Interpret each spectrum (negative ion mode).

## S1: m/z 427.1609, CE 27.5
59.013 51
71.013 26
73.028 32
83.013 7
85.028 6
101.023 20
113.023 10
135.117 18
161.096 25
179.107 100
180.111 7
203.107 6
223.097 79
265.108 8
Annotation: Best ion formula, uncertain: C20H27O10-. This spectrum alone may not be enough to confirm it.
Fragment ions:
  113.023: C5H5O3-
  135.117: C10H15-
  161.096: C11H13O-
  179.107: C11H15O2-
  203.107: C13H15O2-
  223.097: C12H15O4-
  265.108: C14H17O5-

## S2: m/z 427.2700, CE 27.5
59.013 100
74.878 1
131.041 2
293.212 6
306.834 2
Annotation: Best ion formula, uncertain: C23H39O7-.

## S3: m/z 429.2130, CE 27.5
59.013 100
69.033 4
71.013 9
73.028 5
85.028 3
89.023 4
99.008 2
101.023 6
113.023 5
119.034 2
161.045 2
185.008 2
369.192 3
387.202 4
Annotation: Formula candidates: C22H29N4O5- 0.11.

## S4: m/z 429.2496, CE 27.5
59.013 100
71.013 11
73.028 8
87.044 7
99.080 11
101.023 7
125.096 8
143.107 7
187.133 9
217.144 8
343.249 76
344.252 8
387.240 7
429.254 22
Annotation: Best ion formula, uncertain: C22H37O8-.

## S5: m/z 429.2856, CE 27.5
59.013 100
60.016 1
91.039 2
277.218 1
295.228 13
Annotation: Formula candidates: C24H37N4O3- 0.16.

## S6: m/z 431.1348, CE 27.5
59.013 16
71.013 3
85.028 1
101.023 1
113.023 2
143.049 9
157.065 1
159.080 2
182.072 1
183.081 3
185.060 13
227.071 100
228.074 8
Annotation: Formula candidates: C23H19N4O5- 0.14.

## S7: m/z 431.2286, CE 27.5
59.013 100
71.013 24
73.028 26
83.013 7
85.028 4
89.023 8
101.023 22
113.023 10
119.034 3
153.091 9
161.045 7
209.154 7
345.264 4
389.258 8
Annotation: Formula candidates: C22H31N4O5- 0.14.

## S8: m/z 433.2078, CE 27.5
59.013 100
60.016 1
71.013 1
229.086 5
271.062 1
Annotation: Composition C20H33O10-; not identified further.

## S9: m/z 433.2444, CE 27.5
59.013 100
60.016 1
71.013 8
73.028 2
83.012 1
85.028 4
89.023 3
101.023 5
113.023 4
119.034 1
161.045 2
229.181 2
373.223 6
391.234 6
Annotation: Formula candidates: C22H33N4O5- 0.14.

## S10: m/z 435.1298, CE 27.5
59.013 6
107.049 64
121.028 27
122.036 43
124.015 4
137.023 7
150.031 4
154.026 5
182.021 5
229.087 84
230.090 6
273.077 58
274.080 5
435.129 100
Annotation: Losses from the precursor: C6H10O5 to 273.077. Formula candidates: C22H19N4O6- 0.24.

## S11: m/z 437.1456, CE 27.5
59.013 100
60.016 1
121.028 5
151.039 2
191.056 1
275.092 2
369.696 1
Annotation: Formula candidates: C22H21N4O6- 0.46.

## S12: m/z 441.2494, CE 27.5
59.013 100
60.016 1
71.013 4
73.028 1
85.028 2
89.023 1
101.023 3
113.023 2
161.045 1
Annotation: Formula candidates: C24H33N4O4- 0.11.

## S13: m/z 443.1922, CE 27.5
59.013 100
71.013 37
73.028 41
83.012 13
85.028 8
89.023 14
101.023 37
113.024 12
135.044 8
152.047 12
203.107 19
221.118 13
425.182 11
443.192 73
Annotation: Losses from the precursor: H2O to 425.182. Formula candidates: C22H27N4O6- 0.28.

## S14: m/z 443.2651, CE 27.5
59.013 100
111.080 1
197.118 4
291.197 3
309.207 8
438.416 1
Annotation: Formula candidates: C24H35N4O4- 0.13.

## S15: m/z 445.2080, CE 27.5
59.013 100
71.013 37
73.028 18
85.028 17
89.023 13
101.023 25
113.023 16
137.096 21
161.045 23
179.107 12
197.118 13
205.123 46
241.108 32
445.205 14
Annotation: Formula candidates: C22H29N4O6- 0.17.

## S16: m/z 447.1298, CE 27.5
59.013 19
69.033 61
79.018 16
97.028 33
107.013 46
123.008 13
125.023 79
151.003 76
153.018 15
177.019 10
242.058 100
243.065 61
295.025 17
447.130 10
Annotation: Formula candidates: C23H19N4O6- 0.25.

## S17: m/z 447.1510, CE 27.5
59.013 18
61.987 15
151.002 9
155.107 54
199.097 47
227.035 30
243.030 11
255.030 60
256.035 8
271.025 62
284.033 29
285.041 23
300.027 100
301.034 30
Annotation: Best ion formula, uncertain: C19H27O12-. This spectrum alone may not be enough to confirm it. Much of the strong signal is not assigned to this ion.

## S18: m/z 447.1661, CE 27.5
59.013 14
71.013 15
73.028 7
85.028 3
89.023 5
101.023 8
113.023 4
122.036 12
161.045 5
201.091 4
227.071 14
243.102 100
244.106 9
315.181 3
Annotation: Best ion formula, uncertain: C23H27O9-.
Fragment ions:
  122.036: C7H6O2-•
  161.045: C6H9O5-
  201.091: C13H13O2-
  227.071: C14H11O3-
  243.102: C15H15O3-

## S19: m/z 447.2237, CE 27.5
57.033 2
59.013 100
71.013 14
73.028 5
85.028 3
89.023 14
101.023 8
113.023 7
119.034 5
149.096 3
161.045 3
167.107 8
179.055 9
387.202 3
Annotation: Formula candidates: C22H31N4O6- 0.22.

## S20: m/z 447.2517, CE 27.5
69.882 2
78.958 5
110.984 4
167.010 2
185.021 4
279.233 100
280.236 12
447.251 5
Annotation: [M-H]- of C22H41O7P; a weak lead is CCCCCC=CCC=CCCCCCCCC(=O)OCC(O)COP(=O)(O)OC or something close to it. Likely class: Glycerophospholipids.
Possible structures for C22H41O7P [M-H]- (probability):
  55% CCCCCC=CCC=CCCCCCCCC(=O)OCC(O)COP(=O)(O)OC
  6% CCCCCC=CCC=CCCCCCCCC(=O)OC(CO)COP(=O)(O)OC (in silico)
  39% none of these
Fragment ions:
  279.233: C18H31O2-
  447.251: precursor

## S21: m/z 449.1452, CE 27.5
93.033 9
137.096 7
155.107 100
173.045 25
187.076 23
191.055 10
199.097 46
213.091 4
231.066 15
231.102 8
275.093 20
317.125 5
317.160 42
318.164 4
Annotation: Best ion formula, uncertain: C22H25O10-.
Fragment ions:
  137.096: C9H13O-
  155.107: C9H15O2-
  173.045: C7H9O5-
  187.076: C12H11O2-
  191.055: C7H11O6-
  199.097: C10H15O4-
  213.091: C14H13O2-
  231.066: C13H11O4-
  231.102: C14H15O3-
  275.093: C15H15O5-
  317.125: C14H21O8-

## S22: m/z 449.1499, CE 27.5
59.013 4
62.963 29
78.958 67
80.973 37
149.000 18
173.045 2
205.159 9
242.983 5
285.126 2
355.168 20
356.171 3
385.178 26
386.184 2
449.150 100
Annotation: Ion C19H31O8P2-, likely [M-H]- of C19H32O8P2; structure open.

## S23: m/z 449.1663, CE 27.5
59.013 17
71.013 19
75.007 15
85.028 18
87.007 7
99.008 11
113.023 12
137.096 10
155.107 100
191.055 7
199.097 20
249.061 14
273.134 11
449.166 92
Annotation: Losses from the precursor: C6H8O6 to 273.134. Formula candidates: C20H25N4O8- 0.20.

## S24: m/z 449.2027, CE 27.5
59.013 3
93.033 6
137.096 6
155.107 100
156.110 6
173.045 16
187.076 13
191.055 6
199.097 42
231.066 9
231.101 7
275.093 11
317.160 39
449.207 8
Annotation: Best ion formula, uncertain: C20H33O11-. This spectrum alone may not be enough to confirm it.
Fragment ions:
  137.096: C9H13O-
  155.107: C9H15O2-
  173.045: C7H9O5-
  187.076: C12H11O2-
  191.055: C7H11O6-
  199.097: C10H15O4-
  231.066: C13H11O4-
  317.160: C15H25O7-
  449.207: precursor

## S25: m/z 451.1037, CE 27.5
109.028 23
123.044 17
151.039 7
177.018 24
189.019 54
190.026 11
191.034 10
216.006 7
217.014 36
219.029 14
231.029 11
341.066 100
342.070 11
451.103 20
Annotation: Ion C24H19O9-, likely [M-H]- of C24H20O9; structure open.
Possible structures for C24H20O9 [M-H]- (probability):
  30% Cinchonain-Ib, O=C1CC(c2ccc(O)c(O)c2)c2c(cc(O)c3c2OC(c2ccc(O)c(O)c2)C(O)C3)O1
  21% cinchonain Id, O=C1CC(c2ccc(O)c(O)c2)c2c(O)cc3c(c2O1)CC(O)C(c1ccc(O)c(O)c1)O3
  5% O=C1CC(c2ccc(O)c(O)c2)c2c(cc3c(c2O)CC(O)C(c2ccc(O)c(O)c2)O3)O1
  44% none of these
Fragment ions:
  123.044: C7H7O2-
  151.039: C8H7O3-
  177.018: C9H5O4-
  191.034: C10H7O4-
  219.029: C11H7O5-
  231.029: C12H7O5-
  341.066: C18H13O7-
  451.103: precursor

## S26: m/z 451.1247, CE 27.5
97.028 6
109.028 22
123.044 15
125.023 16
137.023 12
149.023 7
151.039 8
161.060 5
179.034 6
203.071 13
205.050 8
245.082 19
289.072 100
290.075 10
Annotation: [M-H]- of C21H24O11; a weak lead is Catechin 7-O-glucopyranoside, OCC1OC(Oc2cc(O)c3c(c2)OC(c2ccc(O)c(O)c2)C(O)C3)C(O)C(O)C1O or something close to it. Likely class: Flavonoids.
Possible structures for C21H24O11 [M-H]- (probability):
  38% Catechin 7-O-glucopyranoside, OCC1OC(Oc2cc(O)c3c(c2)OC(c2ccc(O)c(O)c2)C(O)C3)C(O)C(O)C1O
  14% Catechin-5-O-glucoside, OCC1OC(Oc2cc(O)cc3c2CC(O)C(c2ccc(O)c(O)c2)O3)C(O)C(O)C1O
  48% none of these
Fragment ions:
  123.044: C7H7O2-
  125.023: C6H5O3-
  137.023: C7H5O3-
  149.023: C8H5O3-
  151.039: C8H7O3-
  161.060: C10H9O2-
  179.034: C9H7O4-
  203.071: C12H11O3-
  205.050: C11H9O4-
  245.082: C14H13O4-
  289.072: C15H13O6-

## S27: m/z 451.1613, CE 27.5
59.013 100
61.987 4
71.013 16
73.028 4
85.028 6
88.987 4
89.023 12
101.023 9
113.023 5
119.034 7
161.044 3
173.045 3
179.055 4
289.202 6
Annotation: Formula candidates: C23H23N4O6- 0.40.

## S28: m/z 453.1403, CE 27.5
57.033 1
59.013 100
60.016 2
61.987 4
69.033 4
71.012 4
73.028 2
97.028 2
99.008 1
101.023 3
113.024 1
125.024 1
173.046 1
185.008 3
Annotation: Formula candidates: C22H21N4O7- 0.16.

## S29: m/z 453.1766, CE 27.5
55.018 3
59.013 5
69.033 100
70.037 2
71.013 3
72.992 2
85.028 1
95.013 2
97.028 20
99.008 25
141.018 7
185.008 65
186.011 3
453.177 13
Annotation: Formula candidates: C23H25N4O6- 0.10.

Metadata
Study organism: Dioscorea bulbifera
Instrument: Q Exactive
Data set: Reference metabolome of Dioscorea bulbifera, several tissues, redundant spectra removed
